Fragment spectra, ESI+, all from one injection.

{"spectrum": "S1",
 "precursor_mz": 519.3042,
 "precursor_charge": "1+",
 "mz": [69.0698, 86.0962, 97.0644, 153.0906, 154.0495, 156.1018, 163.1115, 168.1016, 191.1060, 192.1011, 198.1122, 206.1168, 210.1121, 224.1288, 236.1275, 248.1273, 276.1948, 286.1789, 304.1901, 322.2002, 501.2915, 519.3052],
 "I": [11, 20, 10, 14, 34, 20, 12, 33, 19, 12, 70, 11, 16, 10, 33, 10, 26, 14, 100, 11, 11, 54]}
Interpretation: Tentative formulas, best first: C28H43N2O7+, score 0.64. Top candidate: [M+H]+ of C28H42N2O7. If C28H43N2O7+: fragment formulas: 322.2002 C18H28NO4+, 304.1901 C18H26NO3+, 286.1789 C18H24NO2+, 276.1948 C17H26NO2+, 248.1273 C14H18NO3+, 236.1275 C13H18NO3+, 210.1121 C11H16NO3+, 206.1168 C12H16NO2+, 198.1122 C10H16NO3+, 192.1011 C11H14NO2+, 191.1060 C12H15O2+, 168.1016 C9H14NO2+, 163.1115 C11H15O+, 156.1018 C8H14NO2+, 154.0495 C7H8NO3+, 153.0906 C9H13O2+, 97.0644 C6H9O+, 86.0962 C5H12N+, 69.0698 C5H9+. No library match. tR 343 s.

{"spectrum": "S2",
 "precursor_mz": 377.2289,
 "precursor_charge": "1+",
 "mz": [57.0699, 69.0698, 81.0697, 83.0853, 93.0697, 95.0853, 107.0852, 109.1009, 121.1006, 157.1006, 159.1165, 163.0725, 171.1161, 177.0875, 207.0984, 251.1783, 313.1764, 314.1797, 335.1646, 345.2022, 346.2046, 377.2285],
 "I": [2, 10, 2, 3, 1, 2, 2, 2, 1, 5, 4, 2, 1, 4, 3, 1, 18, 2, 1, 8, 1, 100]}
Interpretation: Tentative composition C20H34NaO5+. tR 412 s.
Peaks: 377.2285 = precursor | 345.2022 = C19H30NaO4+ (loss of CH4O) | 251.1783 = C19H23+ (loss of CH11NaO5) | 207.0984 = C10H16NaO3+ (loss of C10H18O2) | 177.0875 = C9H14NaO2+ | 171.1161 = C13H15+ | 163.0725 = C8H12NaO2+ | 159.1165 = C12H15+ | 157.1006 = C12H13+ | 121.1006 = C9H13+ | 109.1009 = C8H13+ | 107.0852 = C8H11+ | 95.0853 = C7H11+ | 93.0697 = C7H9+ | 83.0853 = C6H11+ | 81.0697 = C6H9+ | 69.0698 = C5H9+ | 57.0699 = C4H9+

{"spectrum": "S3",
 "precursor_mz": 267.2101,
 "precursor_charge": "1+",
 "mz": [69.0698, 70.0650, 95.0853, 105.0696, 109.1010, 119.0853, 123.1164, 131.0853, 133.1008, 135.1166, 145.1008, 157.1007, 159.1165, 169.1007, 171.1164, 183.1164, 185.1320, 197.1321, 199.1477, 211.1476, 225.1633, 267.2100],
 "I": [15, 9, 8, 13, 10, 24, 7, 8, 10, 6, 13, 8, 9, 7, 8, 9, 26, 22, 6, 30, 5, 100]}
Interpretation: Precursor loses C3H6 to 225.1633, C4H8 to 211.1476, C5H8 to 199.1477. Fragments with one fitting formula: 171.1164 C13H15+, 169.1007 C13H13+, 159.1165 C12H15+, 157.1007 C12H13+, 145.1008 C11H13+, 135.1166 C10H15+, 133.1008 C10H13+, 131.0853 C10H11+, 123.1164 C9H15+, 119.0853 C9H11+, 109.1010 C8H13+, 105.0696 C8H9+, 95.0853 C7H11+, 69.0698 C5H9+. No formula scored well. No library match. tR 498 s.

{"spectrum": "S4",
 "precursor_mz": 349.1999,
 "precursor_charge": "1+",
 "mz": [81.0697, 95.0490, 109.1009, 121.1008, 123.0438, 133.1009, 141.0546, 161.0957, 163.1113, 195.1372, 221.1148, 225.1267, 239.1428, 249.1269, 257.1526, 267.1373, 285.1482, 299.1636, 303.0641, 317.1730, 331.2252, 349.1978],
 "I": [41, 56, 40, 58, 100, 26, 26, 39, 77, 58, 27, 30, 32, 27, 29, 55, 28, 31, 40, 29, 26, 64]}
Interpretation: Precursor loses CH4O to 317.1730. Tentative formulas, best first: C20H29O5+, score 0.77. If C20H29O5+: assigned ions: 317.1730 C19H25O4+, 299.1636 C19H23O3+, 285.1482 C18H21O3+, 267.1373 C18H19O2+, 257.1526 C17H21O2+, 249.1269 C18H17O+, 239.1428 C17H19O+, 195.1372 C12H19O2+, 163.1113 C11H15O+, 161.0957 C11H13O+, 141.0546 C7H9O3+, 133.1009 C10H13+, 123.0438 C7H7O2+, 121.1008 C9H13+, 109.1009 C8H13+, 95.0490 C6H7O+, 81.0697 C6H9+. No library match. tR 581 s.

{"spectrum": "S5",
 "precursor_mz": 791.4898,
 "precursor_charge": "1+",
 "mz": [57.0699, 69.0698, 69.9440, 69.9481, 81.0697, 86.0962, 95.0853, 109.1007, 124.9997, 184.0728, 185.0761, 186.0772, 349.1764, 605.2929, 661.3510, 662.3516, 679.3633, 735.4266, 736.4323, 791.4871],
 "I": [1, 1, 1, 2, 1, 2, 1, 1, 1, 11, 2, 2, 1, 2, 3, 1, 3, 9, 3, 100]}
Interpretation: Precursor loses C4H8 to 735.4266. Fragments with one fitting formula: 109.1007 C8H13+, 95.0853 C7H11+, 86.0962 C5H12N+, 81.0697 C6H9+. No formula scored well. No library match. tR 585 s.

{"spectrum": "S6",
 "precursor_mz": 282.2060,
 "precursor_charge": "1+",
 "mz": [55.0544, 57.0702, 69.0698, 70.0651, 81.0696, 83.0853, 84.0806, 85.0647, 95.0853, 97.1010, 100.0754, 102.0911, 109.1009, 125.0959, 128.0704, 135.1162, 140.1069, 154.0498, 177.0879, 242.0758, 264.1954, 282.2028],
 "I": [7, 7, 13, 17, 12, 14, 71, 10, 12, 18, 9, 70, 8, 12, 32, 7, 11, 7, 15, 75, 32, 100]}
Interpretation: Precursor loses H2O to 264.1954. Fragments with one fitting formula: 154.0498 C7H8NO3+, 140.1069 C8H14NO+, 135.1162 C10H15+, 128.0704 C6H10NO2+, 125.0959 C8H13O+, 109.1009 C8H13+, 102.0911 C5H12NO+, 100.0754 C5H10NO+, 97.1010 C7H13+, 95.0853 C7H11+, 85.0647 C5H9O+, 84.0806 C5H10N+, 83.0853 C6H11+, 81.0696 C6H9+, 70.0651 C4H8N+, 69.0698 C5H9+, 57.0702 C4H9+, 55.0544 C4H7+. Possible markers: 84.0806 (lysine or pipecolate immonium), 70.0651 (proline immonium). No formula scored well. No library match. tR 603 s.

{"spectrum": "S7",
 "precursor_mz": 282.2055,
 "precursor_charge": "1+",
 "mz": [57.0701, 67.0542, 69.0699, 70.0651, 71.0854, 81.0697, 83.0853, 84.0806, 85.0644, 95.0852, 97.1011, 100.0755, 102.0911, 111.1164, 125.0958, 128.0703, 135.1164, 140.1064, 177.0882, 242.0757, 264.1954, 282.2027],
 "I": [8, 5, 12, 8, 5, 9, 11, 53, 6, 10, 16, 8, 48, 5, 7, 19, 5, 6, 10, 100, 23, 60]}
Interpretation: Precursor loses H2O to 264.1954. Fragments with one fitting formula: 140.1064 C8H14NO+, 128.0703 C6H10NO2+, 125.0958 C8H13O+, 111.1164 C8H15+, 102.0911 C5H12NO+, 100.0755 C5H10NO+, 97.1011 C7H13+, 95.0852 C7H11+, 85.0644 C5H9O+, 84.0806 C5H10N+, 83.0853 C6H11+, 81.0697 C6H9+, 71.0854 C5H11+, 70.0651 C4H8N+, 69.0699 C5H9+, 67.0542 C5H7+, 57.0701 C4H9+. Possible markers: 84.0806 (lysine or pipecolate immonium). No formula scored well. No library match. tR 643 s.

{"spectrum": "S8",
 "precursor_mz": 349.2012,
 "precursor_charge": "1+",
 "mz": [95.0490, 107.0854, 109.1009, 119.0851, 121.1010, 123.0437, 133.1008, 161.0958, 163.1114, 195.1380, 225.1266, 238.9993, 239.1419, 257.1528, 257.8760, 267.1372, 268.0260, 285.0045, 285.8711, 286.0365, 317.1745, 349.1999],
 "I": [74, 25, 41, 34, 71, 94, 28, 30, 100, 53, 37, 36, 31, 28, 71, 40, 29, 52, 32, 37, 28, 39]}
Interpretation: Likely formula C20H28O5 ([M+H]+, ion C20H29O5+). tR 749 s.
Peaks: 349.1999 = precursor | 317.1745 = C19H25O4+ (loss of CH4O) | 267.1372 = C18H19O2+ (loss of C2H10O3) | 257.1528 = C17H21O2+ (loss of C3H8O3) | 239.1419 = C17H19O+ (loss of C3H10O4) | 195.1380 = C12H19O2+ (loss of C8H10O3) | 163.1114 = C11H15O+ (loss of C9H14O4) | 161.0958 = C11H13O+ (loss of C9H16O4) | 133.1008 = C10H13+ | 123.0437 = C7H7O2+ | 121.1010 = C9H13+ | 119.0851 = C9H11+ | 109.1009 = C8H13+ | 107.0854 = C8H11+ | 95.0490 = C6H7O+

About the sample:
Organism: Alternaria
Mass spectrometer: Q Exactive
Extract: ethyl acetate
Time: 3 weeks
Material: fungal culture extract
Method: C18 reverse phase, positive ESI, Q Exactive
Dataset: Chemical and Genetic Fungal Diversity
Accession: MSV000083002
